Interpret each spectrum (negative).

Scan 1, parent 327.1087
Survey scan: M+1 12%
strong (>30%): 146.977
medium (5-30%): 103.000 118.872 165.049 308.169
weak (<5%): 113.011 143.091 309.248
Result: Tentative composition C15H19O8-. A better scan would help confirm this. Some main peaks are unassigned, so the spectrum may be mixed. Retention 2356 s. CE 35.

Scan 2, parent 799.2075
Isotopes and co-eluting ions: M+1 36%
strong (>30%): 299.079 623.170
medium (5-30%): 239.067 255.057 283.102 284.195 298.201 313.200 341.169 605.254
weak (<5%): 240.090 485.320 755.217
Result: Tentative composition C38H39O19-. A better scan would help confirm this. Retention 2348 s. CE 35.

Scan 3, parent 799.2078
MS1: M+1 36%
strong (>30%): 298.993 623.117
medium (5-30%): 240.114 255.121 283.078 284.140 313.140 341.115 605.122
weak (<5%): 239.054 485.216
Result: Tentative composition C38H39O19-. A better scan would help confirm this. Some main peaks are unassigned, so the spectrum may be mixed. Retention 2350 s. CE 35.

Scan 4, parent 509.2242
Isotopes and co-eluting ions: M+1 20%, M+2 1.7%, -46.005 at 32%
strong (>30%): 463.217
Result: Tentative composition C22H37O13-. Confidence 0.85. Retention 2350 s. CE 35.
Peak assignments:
- m/z 463.217 C21H35O11- loss of CH2O2

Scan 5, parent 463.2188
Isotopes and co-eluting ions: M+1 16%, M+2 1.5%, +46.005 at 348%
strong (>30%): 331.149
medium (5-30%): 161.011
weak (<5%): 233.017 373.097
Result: Tentative composition C21H35O11-. Another ion of the same compound would help confirm this. Some main peaks are unassigned, so the spectrum may be mixed. Retention 2357 s. CE 35.

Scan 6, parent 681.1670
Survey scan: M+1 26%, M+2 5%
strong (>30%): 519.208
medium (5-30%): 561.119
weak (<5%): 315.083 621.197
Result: Tentative composition C30H33O18-. A better scan would help confirm this. Some main peaks are unassigned, so the spectrum may be mixed. Retention 2360 s. CE 35.

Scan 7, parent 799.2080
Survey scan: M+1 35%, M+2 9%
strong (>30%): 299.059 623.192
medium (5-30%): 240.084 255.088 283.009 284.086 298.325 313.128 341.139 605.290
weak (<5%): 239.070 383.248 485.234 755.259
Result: Tentative composition C38H39O19-. Retention 2346 s. CE 35.

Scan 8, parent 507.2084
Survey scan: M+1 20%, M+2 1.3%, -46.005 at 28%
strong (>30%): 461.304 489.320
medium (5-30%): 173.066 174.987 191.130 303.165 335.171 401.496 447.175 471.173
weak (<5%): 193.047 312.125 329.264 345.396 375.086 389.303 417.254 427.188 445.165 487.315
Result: Tentative composition C22H35O13-. A better scan would help confirm this. Some main peaks are unassigned, so the spectrum may be mixed. Retention 2354 s. CE 35.

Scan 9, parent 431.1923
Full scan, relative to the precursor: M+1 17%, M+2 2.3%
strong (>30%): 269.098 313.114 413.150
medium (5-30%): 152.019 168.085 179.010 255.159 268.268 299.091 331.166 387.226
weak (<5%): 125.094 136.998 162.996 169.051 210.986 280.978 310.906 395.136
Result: Tentative composition C20H31O10-. A better scan would help confirm this. Some main peaks are unassigned, so the spectrum may be mixed. Retention 2345 s. CE 35.

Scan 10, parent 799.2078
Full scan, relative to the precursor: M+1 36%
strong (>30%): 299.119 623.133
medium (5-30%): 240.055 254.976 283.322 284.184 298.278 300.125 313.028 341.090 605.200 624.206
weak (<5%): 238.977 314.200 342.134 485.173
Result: Tentative composition C38H39O19-. A better scan would help confirm this. Some main peaks are unassigned, so the spectrum may be mixed. Retention 2350 s. CE 35.

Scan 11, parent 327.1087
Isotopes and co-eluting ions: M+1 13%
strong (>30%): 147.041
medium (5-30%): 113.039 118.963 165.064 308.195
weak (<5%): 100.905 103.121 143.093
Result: Tentative composition C15H19O8-. Some main peaks are unassigned, so the spectrum may be mixed. Retention 2358 s. CE 35.

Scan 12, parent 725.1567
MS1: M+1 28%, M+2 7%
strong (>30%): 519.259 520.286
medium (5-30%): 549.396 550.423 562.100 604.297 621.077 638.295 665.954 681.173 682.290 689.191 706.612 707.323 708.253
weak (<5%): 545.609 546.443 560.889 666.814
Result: Tentative composition C31H33O20-. Some main peaks are unassigned, so the spectrum may be mixed. Retention 2359 s. CE 35.

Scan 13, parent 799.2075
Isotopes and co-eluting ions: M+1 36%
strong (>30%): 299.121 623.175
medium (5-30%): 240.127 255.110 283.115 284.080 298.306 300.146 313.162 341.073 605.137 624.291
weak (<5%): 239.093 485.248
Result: Tentative composition C38H39O19-. A better scan would help confirm this. Some main peaks are unassigned, so the spectrum may be mixed. Retention 2348 s. CE 35.

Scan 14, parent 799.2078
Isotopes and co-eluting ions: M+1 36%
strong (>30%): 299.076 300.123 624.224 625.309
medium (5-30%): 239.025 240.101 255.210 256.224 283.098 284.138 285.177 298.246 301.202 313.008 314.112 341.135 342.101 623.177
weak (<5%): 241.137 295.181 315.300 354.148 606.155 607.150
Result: Tentative composition C38H39O19-. A better scan would help confirm this. Confidence 0.79. Retention 2351 s. CE 35.
Peak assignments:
- m/z 240.101 C12H16O5-•
- m/z 283.098 C17H15O4-
- m/z 300.123 C14H20O7-•
- m/z 341.135 C27H17-
- m/z 607.150 C24H31O18-
- m/z 623.177 C32H31O13-
- m/z 624.224 C33H36O12-•

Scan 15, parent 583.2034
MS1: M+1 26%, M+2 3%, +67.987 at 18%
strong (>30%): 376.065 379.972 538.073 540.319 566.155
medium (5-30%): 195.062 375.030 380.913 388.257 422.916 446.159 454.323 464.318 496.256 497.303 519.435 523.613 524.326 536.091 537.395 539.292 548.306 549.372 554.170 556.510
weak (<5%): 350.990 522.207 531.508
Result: Tentative composition C27H35O14-. Some main peaks are unassigned, so the spectrum may be mixed. Retention 2339 s. CE 35.

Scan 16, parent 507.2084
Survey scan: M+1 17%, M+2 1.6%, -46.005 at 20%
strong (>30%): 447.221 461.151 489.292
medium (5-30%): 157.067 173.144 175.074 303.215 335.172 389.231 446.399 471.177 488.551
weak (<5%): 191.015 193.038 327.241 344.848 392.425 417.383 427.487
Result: Tentative composition C22H35O13-. A better scan would help confirm this. Some main peaks are unassigned, so the spectrum may be mixed. Retention 2356 s. CE 35.

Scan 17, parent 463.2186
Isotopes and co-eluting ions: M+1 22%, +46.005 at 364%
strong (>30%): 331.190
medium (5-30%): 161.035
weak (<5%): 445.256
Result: Tentative composition C21H35O11-. Another ion of the same compound would help confirm this. Retention 2354 s. CE 35.

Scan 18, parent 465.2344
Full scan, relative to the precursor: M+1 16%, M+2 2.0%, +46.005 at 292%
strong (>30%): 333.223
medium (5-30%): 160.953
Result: Tentative composition C21H37O11-. Another ion of the same compound would help confirm this. Some main peaks are unassigned, so the spectrum may be mixed. Retention 2343 s. CE 35.

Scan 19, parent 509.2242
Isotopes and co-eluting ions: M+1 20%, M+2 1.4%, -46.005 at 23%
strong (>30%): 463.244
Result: Tentative composition C22H37O13-. A better scan would help confirm this. Some main peaks are unassigned, so the spectrum may be mixed. Retention 2348 s. CE 35.

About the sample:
Listed for the study as a whole: Petroselinum crispum, blank sample
Mass spectrometer: LTQ-FT (Thermo Fisher Scientific)
Sample metadata: organism: Petroselinum crispum; treatment: greenhouse grown, 34S labeled; cultivar: Paramount; tissue: shoot
Project: LC-MS analysis of parsley
